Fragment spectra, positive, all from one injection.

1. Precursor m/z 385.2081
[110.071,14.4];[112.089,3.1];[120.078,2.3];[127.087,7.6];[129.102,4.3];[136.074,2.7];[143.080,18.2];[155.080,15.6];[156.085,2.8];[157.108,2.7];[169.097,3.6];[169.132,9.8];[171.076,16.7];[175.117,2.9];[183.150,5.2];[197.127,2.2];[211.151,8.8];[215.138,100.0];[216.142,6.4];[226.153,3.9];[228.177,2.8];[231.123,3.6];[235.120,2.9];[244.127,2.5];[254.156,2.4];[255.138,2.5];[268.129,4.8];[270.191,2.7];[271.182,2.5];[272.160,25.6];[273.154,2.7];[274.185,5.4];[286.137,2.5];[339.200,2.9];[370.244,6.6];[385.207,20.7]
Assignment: Best ion formula, uncertain: C17H29N4O6+. Estimated probability 0.56. Elutes at 166 s.
Peaks:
110.071 = C5H8N3+
129.102 = C6H13N2O+
143.080 = C6H11N2O2+
155.080 = C7H11N2O2+
171.076 = C7H11N2O3+
183.150 = C10H19N2O+
215.138 = C10H19N2O3+
272.160 = C12H22N3O4+
385.207 = precursor

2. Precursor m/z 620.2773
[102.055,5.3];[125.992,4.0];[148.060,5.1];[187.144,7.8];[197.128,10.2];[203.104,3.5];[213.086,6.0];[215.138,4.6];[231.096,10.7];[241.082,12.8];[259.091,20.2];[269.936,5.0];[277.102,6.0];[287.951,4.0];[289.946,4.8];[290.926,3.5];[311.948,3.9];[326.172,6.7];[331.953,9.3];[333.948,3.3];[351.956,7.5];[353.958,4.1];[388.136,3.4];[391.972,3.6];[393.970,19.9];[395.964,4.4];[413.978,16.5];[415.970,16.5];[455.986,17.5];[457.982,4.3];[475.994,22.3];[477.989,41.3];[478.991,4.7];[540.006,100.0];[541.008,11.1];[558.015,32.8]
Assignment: Ion formula C25H42N5O13+; adduct and structure open. This scan alone may not settle the call. Some main peaks are unassigned, so the spectrum may be mixed. Elutes at 168 s.

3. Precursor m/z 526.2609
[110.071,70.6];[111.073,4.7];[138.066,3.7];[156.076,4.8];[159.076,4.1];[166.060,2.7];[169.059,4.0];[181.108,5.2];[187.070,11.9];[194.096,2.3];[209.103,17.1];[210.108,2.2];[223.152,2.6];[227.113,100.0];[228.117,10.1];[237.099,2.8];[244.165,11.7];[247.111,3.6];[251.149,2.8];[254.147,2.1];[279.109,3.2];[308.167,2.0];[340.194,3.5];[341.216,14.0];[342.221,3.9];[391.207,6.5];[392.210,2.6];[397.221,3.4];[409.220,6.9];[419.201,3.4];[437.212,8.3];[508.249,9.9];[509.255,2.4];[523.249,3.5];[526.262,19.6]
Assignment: Tentatively CC(C)CC(NC(=O)CNC(=O)C(N)CCC(=O)O)C(=O)NC(Cc1cnc[nH]1)C(=O)NC(C)C(=O)O or a related isomer (C22H35N7O8, [M+H]+). Likely class: Polypeptides. Estimated probability 0.52. Elutes at 152 s.
Candidates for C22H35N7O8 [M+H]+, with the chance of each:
CC(C)CC(NC(=O)CNC(=O)C(N)CCC(=O)O)C(=O)NC(Cc1cnc[nH]1)C(=O)NC(C)C(=O)O (0.24)
CCC(C)C(NC(=O)CNC(=O)C(N)CCC(=O)O)C(=O)NC(Cc1cnc[nH]1)C(=O)NC(C)C(=O)O (in silico) (0.03)
something else (0.73)
Peaks:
110.071 = C5H8N3+
156.076 = C6H10N3O2+
159.076 = C6H11N2O3+
181.108 = C8H13N4O+
187.070 = C7H11N2O4+
209.103 = C9H13N4O2+
227.113 = C9H15N4O3+
244.165 = C11H22N3O3+
437.212 = C19H29N6O6+ (C3H7NO2 lost)
508.249 = C22H34N7O7+ (H2O lost)
526.262 = precursor

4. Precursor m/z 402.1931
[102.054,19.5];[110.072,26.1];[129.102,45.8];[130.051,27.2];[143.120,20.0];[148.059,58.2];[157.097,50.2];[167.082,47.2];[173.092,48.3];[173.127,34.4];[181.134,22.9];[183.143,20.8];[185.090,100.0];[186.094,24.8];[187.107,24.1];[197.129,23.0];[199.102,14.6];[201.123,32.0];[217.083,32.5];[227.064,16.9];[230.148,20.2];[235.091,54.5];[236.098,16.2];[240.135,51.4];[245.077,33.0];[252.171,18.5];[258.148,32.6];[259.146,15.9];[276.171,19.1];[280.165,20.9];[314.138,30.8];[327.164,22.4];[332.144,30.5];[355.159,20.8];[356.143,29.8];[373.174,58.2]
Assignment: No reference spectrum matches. No confident formula. Low-mass fragments fit 129.102 C6H13N2O+, 102.054 C4H8NO2+. Elutes at 160 s.

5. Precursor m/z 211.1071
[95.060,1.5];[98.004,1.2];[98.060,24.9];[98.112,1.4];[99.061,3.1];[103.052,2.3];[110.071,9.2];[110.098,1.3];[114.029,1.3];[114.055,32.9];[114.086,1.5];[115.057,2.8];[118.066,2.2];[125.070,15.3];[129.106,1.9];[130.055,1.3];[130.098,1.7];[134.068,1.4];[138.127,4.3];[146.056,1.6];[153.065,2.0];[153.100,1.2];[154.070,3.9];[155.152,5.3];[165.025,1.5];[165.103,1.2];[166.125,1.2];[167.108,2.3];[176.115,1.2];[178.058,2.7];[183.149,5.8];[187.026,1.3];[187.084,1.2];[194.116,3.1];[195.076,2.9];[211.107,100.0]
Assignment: Ion C10H15N2O3+, likely [M+H]+ of C10H14N2O3; structure open. This scan alone may not settle the call. Estimated probability 0.78. Elutes at 169 s.
Peaks:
95.060 = C5H7N2+
98.060 = C5H8NO+
114.055 = C5H8NO2+ (C5H7NO lost)
125.070 = C6H9N2O+ (C4H6O2 lost)
153.065 = C7H9N2O2+ (C3H6O lost)
195.076 = C9H11N2O3+ (CH4 lost)
211.107 = precursor

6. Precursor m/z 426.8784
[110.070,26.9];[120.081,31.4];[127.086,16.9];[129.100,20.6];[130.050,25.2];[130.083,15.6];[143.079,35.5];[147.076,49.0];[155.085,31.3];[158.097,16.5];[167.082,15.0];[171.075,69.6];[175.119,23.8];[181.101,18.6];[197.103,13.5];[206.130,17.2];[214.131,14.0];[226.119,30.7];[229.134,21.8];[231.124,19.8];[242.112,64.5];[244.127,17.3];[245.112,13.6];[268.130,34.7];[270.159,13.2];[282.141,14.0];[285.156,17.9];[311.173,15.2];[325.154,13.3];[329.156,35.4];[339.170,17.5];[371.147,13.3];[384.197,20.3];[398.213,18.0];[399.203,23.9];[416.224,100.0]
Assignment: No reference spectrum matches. No confident formula. Low-mass fragments fit 171.075 C7H11N2O3+, 158.097 C11H12N+, 155.085 C12H11+, 147.076 C5H11N2O3+, 130.050 C5H8NO3+, 110.070 C5H8N3+. Elutes at 168 s.

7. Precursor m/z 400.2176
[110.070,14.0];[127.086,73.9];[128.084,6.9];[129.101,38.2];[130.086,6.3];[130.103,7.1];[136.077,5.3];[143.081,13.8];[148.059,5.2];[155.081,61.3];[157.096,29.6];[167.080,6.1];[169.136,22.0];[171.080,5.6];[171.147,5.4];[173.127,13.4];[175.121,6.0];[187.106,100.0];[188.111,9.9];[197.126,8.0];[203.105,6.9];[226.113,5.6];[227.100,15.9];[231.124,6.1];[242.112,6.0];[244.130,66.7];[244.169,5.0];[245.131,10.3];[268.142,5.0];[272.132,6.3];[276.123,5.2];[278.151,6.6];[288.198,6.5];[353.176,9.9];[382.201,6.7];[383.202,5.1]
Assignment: Ion C17H30N5O6+, likely [M+H]+ of C17H29N5O6; structure open. Likely class: Polypeptides. Estimated probability 0.87. Elutes at 172 s.
Peaks:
110.070 = C5H8N3+
127.086 = C6H11N2O+
129.101 = C6H13N2O+
130.086 = C6H12NO2+
143.081 = C6H11N2O2+
155.081 = C7H11N2O2+
171.080 = C12H11O+
173.127 = C8H17N2O2+
187.106 = C8H15N2O3+
226.113 = C5H16N5O5+
227.100 = C8H13N5O3+•
242.112 = C10H16N3O4+
268.142 = C16H18N3O+
276.123 = C15H18NO4+

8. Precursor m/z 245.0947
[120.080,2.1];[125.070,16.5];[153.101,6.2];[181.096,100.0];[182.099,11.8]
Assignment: Tentatively Cyclo(L-Pro-OMet), C[S+]([O-])CCC1NC(=O)C2CCCN2C1=O or a related isomer (C10H16N2O3S, [M+H]+). Likely class: Carboxylic acids and derivatives. Estimated probability 0.63. Elutes at 171 s.
Candidates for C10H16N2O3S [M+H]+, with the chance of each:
Cyclo(L-Pro-OMet), C[S+]([O-])CCC1NC(=O)C2CCCN2C1=O (0.63)
something else (0.37)
Peaks:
125.070 = C6H9N2O+
153.101 = C8H13N2O+ (C2H4O2S lost)
181.096 = C9H13N2O2+ (CH4OS lost)

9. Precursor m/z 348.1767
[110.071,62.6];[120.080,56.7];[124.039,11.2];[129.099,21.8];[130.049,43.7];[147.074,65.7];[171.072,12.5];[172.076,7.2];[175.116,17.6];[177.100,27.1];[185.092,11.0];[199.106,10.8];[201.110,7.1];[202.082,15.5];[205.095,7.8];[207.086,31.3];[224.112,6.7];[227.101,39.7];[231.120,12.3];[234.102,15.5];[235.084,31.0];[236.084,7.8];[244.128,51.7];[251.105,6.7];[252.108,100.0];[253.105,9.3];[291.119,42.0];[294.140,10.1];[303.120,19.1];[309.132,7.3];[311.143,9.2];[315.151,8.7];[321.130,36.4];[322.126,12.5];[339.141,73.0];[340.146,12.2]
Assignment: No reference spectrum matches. No confident formula. Low-mass fragments fit 130.049 C5H8NO3+, 124.039 C6H6NO2+, 120.080 C8H10N+. Elutes at 163 s.

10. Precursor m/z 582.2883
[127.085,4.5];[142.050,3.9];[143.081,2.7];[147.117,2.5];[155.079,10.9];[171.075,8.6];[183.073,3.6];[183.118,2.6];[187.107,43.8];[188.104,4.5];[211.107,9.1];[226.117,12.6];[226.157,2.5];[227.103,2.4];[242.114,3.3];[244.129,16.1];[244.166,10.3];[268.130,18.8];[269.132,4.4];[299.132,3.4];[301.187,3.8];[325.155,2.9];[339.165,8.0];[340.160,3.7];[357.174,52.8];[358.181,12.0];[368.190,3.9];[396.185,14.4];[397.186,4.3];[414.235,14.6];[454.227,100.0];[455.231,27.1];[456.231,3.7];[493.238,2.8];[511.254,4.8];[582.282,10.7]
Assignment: Ion C25H40N7O9+, likely [M+H]+ of C25H39N7O9; structure open. Estimated probability 0.76. Elutes at 144 s.
Candidates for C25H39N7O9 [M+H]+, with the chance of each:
CC(N)C(=O)NCC(=O)N1CCCC1C(=O)N1CC(O)CC1C(=O)NCC(=O)N1CCCC1C(=O)NC(C)C(=O)O (in silico) (0.16)
something else (0.84)
Peaks:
155.079 = C5H9N5O+•
171.075 = C7H11N2O3+
187.107 = C8H15N2O3+
211.107 = C10H15N2O3+
357.174 = C15H25N4O6+
396.185 = C17H26N5O6+
454.227 = C20H32N5O7+
582.282 = precursor

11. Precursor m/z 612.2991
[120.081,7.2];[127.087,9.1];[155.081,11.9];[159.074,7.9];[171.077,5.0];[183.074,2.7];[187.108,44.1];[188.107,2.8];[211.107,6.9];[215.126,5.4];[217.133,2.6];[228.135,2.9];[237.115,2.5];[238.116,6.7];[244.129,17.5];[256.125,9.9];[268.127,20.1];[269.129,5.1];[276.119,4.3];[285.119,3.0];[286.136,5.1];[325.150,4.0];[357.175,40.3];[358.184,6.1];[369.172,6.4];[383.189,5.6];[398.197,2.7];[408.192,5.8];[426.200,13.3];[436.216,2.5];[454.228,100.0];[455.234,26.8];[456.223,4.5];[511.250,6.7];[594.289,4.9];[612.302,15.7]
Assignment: Best ion formula, uncertain: C26H42N7O10+. Estimated probability 0.68. Elutes at 159 s.
Peaks:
120.081 = C8H10N+
127.087 = C6H11N2O+
155.081 = C7H11N2O2+
187.108 = C8H15N2O3+
211.107 = C10H15N2O3+
268.127 = C12H18N3O4+
325.150 = C14H21N4O5+
426.200 = C23H28N3O5+
454.228 = C20H32N5O7+
511.250 = C22H35N6O8+
594.289 = C26H40N7O9+ (H2O lost)
612.302 = precursor

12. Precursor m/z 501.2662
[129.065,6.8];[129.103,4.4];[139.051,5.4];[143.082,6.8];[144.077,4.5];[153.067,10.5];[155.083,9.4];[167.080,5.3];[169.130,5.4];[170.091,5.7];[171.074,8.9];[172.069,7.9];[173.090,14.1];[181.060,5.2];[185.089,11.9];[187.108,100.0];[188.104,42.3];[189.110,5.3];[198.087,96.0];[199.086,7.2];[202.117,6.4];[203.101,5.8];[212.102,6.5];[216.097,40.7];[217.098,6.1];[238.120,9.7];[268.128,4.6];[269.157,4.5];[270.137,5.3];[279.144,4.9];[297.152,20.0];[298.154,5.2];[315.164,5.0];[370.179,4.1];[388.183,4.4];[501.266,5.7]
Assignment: Best ion formula, uncertain: C21H37N6O8+. Estimated probability 0.55. Elutes at 165 s.
Peaks:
129.065 = C5H9N2O2+
129.103 = C6H13N2O+
167.080 = C8H11N2O2+
170.091 = C7H12N3O2+
181.060 = C8H9N2O3+
185.089 = C6H11N5O2+•
187.108 = C8H15N2O3+
198.087 = C8H12N3O3+
199.086 = C12H11N2O+
202.117 = C8H16N3O3+
212.102 = C9H14N3O3+
216.097 = C8H14N3O4+
268.128 = C12H18N3O4+
315.164 = C13H23N4O5+
501.266 = precursor

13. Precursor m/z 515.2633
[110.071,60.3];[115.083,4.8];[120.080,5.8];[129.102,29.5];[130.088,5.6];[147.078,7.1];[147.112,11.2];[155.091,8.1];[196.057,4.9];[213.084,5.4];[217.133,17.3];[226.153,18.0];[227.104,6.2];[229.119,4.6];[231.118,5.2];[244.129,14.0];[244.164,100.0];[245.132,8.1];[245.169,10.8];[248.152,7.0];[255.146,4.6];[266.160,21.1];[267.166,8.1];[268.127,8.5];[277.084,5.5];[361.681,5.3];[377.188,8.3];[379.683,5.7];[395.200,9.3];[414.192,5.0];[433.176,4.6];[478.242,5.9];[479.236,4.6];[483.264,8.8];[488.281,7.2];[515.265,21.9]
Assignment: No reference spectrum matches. No confident formula. Low-mass fragments fit 129.102 C6H13N2O+, 120.080 C8H10N+. Elutes at 148 s.

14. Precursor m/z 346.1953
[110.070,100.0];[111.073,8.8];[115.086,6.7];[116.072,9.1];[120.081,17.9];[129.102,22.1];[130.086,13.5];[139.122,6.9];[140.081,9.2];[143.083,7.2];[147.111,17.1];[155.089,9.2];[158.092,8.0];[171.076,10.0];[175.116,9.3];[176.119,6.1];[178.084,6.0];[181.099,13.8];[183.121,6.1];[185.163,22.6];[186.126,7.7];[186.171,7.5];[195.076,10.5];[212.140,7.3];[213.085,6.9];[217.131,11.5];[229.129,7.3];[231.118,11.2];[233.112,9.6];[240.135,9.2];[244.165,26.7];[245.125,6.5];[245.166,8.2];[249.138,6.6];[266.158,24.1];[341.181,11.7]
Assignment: Best ion formula, uncertain: C15H28N3O6+. The call may need more than this one scan. Estimated probability 0.62. Elutes at 142 s.
Peaks:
110.070 = C5H8N3+
115.086 = C5H11N2O+
120.081 = C8H10N+
129.102 = C6H13N2O+
130.086 = C6H12NO2+
139.122 = C8H15N2+
140.081 = C6H10N3O+
158.092 = C6H12N3O2+
171.076 = C7H11N2O3+
185.163 = C10H21N2O+
186.126 = C13H16N+
233.112 = C9H17N2O5+
244.165 = C11H22N3O3+
266.158 = C11H24NO6+ (C4H4N2 lost)

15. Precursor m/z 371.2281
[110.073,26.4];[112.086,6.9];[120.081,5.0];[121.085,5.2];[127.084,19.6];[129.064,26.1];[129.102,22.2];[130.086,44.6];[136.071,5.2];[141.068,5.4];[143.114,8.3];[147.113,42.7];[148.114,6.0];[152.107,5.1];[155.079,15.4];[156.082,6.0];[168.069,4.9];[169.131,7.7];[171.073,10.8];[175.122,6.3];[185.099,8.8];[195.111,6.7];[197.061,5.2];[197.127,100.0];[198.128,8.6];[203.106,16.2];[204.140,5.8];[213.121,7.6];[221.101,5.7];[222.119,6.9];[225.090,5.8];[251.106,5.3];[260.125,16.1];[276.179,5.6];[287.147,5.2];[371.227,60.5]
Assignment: Ion C17H31N4O5+, likely [M+H]+ of C17H30N4O5; structure open. Estimated probability 0.82. Elutes at 169 s.
Candidates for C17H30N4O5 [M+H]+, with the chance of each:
Pyroglutamylisoleucyllysine, CCC(C)C(NC(=O)C1CCC(=O)N1)C(=O)NC(CCCCN)C(=O)O (0.11)
PyroGlu-Leu-Lys, CC(C)CC(NC(=O)C1CCC(=O)N1)C(=O)NC(CCCCN)C(=O)O (0.11)
something else (0.78)
Peaks:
112.086 = C5H10N3+
120.081 = C8H10N+
121.085 = C5H13O3+
129.102 = C6H13N2O+
130.086 = C6H12NO2+
136.071 = C3H10N3O3+
147.113 = C6H15N2O2+
152.107 = C9H14NO+
175.122 = C11H15N2+
195.111 = C10H15N2O2+
197.127 = C10H17N2O2+
203.106 = C13H15O2+
276.179 = C13H26NO5+ (C4H5N3 lost)
371.227 = precursor

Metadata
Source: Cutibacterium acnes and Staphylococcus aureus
Instrument: maXis
Study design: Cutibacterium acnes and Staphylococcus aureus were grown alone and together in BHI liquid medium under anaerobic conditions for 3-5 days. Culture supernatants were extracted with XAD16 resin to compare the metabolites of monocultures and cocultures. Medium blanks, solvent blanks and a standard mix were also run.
Setting: anaerobic culture
Strain: KPA171202 and JE2
Material: culture supernatant XAD16 extract
Method: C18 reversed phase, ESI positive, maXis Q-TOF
Treatment: coculture
Medium: BHI liquid medium
Dataset: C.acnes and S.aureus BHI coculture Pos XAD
